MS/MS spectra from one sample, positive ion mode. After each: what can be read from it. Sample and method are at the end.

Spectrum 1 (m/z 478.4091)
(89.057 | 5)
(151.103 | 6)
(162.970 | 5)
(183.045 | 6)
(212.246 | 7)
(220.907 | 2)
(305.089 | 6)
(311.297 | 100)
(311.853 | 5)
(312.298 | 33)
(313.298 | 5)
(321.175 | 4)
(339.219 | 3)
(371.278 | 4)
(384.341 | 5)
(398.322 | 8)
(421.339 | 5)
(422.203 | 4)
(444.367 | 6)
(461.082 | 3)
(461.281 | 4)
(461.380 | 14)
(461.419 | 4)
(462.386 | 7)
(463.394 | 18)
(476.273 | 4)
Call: The ion is C26H56NO6+. Some main peaks are unassigned, so the spectrum may be mixed. tR 8.2 min.

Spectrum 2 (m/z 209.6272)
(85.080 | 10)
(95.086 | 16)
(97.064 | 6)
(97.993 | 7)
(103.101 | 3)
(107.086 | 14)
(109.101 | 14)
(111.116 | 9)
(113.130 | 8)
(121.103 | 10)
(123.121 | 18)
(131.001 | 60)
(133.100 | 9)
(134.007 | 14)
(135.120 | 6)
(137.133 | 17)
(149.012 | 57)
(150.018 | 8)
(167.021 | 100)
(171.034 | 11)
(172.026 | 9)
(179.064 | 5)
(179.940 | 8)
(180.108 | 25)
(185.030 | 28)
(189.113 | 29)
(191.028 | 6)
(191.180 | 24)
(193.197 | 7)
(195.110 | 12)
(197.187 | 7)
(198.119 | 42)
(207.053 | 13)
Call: Unknown. tR 6.5 min.

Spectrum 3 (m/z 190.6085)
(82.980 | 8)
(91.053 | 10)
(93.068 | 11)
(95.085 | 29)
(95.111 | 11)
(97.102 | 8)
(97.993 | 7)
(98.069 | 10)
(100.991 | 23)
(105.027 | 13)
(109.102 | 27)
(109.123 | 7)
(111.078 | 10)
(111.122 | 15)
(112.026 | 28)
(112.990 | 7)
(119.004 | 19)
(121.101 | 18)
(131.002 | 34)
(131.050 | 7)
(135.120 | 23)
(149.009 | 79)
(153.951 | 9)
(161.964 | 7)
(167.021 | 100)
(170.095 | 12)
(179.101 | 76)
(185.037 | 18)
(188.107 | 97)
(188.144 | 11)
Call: No confident match or formula. tR 6.1 min.

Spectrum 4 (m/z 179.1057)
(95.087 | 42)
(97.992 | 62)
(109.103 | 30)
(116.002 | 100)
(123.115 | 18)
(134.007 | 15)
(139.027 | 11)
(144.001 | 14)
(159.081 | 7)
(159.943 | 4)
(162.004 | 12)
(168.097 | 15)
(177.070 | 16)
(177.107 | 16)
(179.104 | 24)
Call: Low-mass fragments fit 109.103 C8H13+, 95.087 C7H11+. tR 6.3 min.

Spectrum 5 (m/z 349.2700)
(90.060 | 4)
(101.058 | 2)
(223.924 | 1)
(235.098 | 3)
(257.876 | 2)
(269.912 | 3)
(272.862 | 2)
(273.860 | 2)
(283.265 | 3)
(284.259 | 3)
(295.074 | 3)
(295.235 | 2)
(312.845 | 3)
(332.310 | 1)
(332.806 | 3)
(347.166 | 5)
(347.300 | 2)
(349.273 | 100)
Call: Tentative composition C20H38NaO3+. This ion alone may not settle the call. tR 7.7 min.

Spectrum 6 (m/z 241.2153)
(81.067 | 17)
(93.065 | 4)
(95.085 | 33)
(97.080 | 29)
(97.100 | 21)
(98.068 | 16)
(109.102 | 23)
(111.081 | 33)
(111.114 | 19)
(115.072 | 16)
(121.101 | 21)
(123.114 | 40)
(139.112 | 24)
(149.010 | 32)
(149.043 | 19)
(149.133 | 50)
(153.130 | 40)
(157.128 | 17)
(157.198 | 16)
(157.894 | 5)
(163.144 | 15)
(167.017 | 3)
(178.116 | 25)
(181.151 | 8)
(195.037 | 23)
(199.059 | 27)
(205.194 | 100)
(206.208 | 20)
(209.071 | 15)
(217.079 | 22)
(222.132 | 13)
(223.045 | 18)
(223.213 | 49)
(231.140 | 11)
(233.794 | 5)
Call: Losses from the precursor: 2 H2O to 205.194. Low-mass fragments fit 109.102 C8H13+, 97.100 C7H13+. tR 6.9 min.

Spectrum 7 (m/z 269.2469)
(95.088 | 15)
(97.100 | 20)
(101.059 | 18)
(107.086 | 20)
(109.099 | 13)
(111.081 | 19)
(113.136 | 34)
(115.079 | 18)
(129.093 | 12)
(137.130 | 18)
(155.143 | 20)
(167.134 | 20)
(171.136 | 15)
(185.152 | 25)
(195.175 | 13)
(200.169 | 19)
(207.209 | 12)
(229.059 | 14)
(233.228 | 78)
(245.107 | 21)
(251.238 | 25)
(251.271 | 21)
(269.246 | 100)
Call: C17H33O2+; most likely C17H32O2 as [M+H]+. No structure assigned. Estimated probability 0.73. tR 7.5 min.
Structure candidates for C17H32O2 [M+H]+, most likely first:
  0.34 5-tridecyloxolan-2-one, CCCCCCCCCCCCCC1CCC(=O)O1
  0.66 not listed
Fragment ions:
  269.246: C17H33O2+ (precursor)
  251.238: C17H31O+ loss of H2O
  233.228: C17H29+ loss of 2 H2O
  207.209: C15H27+ loss of C2H6O2
  195.175: C13H23O+ loss of C4H10O
  185.152: C11H21O2+ loss of C6H12
  171.136: C10H19O2+ loss of C7H14
  155.143: C10H19O+
  129.093: C7H13O2+
  111.081: C7H11O+
  109.099: C8H13+
  107.086: C8H11+
  101.059: C5H9O2+
  97.100: C7H13+

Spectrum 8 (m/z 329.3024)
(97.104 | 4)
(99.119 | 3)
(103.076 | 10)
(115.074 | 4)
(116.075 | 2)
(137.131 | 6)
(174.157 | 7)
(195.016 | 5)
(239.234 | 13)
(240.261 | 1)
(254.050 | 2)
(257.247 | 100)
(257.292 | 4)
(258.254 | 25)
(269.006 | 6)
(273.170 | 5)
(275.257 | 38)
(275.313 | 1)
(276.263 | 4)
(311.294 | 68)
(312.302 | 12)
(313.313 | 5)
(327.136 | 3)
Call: The ion is C20H41O3+. Class: Fatty Acyls. A better scan would help confirm this. Estimated probability 0.93. tR 8.1 min.
Structure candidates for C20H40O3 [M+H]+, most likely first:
  0.26 Glycol stearate, CCCCCCCCCCCCCCCCCC(=O)OCCO
  0.07 1-hydroxybutan-2-yl hexadecanoate, CCCCCCCCCCCCCCCC(=O)OC(CC)CO
  0.03 2-hydroxybutyl hexadecanoate, CCCCCCCCCCCCCCCC(=O)OCC(O)CC
  0.03 3-hydroxybutan-2-yl hexadecanoate, CCCCCCCCCCCCCCCC(=O)OC(C)C(C)O
  0.61 not listed
Fragment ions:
  311.294: C20H39O2+ loss of H2O
  275.257: C16H35O3+ loss of C4H6
  257.247: C16H33O2+ loss of C4H8O
  239.234: C16H31O+ loss of C4H10O2
  137.131: C10H17+
  115.074: C6H11O2+
  103.076: C5H11O2+

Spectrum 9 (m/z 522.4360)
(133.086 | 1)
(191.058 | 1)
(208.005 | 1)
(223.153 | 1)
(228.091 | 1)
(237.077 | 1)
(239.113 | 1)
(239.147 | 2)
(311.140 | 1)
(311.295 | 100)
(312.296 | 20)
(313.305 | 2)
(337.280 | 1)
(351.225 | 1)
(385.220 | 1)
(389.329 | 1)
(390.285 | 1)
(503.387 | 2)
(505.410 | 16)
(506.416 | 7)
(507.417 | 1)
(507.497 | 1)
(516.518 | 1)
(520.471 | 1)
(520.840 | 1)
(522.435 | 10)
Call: The ion is C28H60NO7+. Some main peaks are unassigned, so the spectrum may be mixed. tR 8.2 min.

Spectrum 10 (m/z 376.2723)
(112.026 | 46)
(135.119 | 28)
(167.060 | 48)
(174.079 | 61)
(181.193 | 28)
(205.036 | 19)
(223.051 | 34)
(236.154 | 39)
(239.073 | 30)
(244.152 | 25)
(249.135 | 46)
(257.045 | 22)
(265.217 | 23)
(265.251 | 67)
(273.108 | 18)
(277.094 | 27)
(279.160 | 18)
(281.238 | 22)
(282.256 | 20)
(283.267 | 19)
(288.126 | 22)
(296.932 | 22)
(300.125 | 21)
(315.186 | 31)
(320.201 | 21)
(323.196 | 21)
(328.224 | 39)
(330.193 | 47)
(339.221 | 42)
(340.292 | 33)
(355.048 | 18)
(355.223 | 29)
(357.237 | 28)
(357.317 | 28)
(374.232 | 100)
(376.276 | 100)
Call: Low-mass fragments fit 135.119 C10H15+. tR 7.4 min.

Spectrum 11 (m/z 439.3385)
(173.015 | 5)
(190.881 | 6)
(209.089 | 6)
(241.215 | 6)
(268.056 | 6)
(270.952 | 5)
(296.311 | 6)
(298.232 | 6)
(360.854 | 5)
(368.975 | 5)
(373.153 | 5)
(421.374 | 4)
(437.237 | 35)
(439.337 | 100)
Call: Tentative composition C24H48NaO5+. This ion alone may not settle the call. tR 8.3 min.

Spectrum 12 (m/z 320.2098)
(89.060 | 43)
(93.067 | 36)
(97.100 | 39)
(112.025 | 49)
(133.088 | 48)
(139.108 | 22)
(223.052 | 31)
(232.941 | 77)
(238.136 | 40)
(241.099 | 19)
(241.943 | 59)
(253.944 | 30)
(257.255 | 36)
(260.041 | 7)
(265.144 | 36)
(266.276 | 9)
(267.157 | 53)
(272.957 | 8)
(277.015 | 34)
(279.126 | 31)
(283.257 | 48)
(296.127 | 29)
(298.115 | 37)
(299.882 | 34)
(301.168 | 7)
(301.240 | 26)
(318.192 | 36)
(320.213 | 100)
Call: Low-mass fragments fit 97.100 C7H13+, 89.060 C4H9O2+. Possible markers: 89.060 (polyethylene glycol unit). tR 6.1 min.

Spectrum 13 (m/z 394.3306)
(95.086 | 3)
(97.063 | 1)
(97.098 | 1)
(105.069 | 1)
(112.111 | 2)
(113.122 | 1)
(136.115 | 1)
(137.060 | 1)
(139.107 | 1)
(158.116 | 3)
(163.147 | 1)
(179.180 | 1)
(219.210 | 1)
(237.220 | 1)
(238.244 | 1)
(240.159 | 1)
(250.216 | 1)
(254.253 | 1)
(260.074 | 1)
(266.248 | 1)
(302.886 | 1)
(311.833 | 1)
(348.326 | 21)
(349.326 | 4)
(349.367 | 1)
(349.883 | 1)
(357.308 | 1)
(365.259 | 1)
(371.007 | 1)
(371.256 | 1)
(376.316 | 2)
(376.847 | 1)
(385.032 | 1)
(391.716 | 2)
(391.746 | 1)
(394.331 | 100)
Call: Tentative composition C24H44NO3+. Estimated probability 0.83. tR 6.8 min.
Fragment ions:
  394.331: C24H44NO3+ (precursor)
  348.326: C23H42NO+ loss of CH2O2
  266.248: C17H32NO+
  240.159: C13H22NO3+
  237.220: C16H29O+
  158.116: C8H16NO2+
  137.060: C8H9O2+
  112.111: C7H14N+
  95.086: C7H11+

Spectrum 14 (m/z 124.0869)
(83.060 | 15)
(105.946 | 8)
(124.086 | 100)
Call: The ion is C6H10N3+. A better scan would help confirm this. Estimated probability 0.98. tR 8.3 min.
Fragment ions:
  124.086: C6H10N3+ (precursor)
  83.060: C4H7N2+ loss of C2H3N

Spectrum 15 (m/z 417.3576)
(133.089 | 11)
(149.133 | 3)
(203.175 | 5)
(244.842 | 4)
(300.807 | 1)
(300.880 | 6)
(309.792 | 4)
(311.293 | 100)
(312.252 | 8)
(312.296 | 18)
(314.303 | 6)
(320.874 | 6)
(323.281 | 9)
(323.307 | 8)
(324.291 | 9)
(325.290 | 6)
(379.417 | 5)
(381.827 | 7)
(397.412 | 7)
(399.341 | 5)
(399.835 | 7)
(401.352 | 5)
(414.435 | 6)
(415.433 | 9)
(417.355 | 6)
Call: Tentative composition C24H49O5+. Estimated probability 0.51. tR 8.2 min.
Structure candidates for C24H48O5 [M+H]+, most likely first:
  0.30 2-[2-(2-hydroxyethoxy)ethoxy]ethyl octadecanoate, CCCCCCCCCCCCCCCCCC(=O)OCCOCCOCCO
  0.10 2-[2-(2-hydroxyethoxy)ethoxy]ethyl 16-methylheptadecanoate, CC(C)CCCCCCCCCCCCCCC(=O)OCCOCCOCCO
  0.03 2-[2-(2-hydroxyethoxy)ethoxy]ethyl 2-octyldecanoate, CCCCCCCCC(CCCCCCCC)C(=O)OCCOCCOCCO
  0.57 not listed
Fragment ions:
  417.355: C24H49O5+ (precursor)
  311.293: C20H39O2+

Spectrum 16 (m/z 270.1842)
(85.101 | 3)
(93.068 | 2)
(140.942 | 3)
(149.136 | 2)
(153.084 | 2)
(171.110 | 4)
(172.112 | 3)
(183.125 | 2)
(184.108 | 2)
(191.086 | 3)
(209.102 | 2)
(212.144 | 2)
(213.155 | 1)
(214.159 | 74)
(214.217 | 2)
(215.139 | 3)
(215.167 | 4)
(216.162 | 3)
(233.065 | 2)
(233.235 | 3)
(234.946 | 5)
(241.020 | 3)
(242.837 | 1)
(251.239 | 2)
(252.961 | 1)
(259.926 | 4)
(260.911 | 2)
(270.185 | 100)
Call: C18H24NO+; most likely C18H23NO as [M+H]+. No structure assigned. A better scan would help confirm this. Estimated probability 0.90. tR 6.4 min.
Fragment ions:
  270.185: C18H24NO+ (precursor)
  214.159: C15H20N+ loss of C3H4O

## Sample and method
Species: Homo sapiens
Instrument: maXis
Study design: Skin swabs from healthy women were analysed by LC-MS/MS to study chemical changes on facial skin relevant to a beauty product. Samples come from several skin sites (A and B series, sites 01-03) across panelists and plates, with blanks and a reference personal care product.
Sample: material: facial skin swab; clinical group: healthy; extract: ethanol-water 1:1; method: C18 reverse phase, ESI positive, maXis
Dataset: Shiseido skin samples
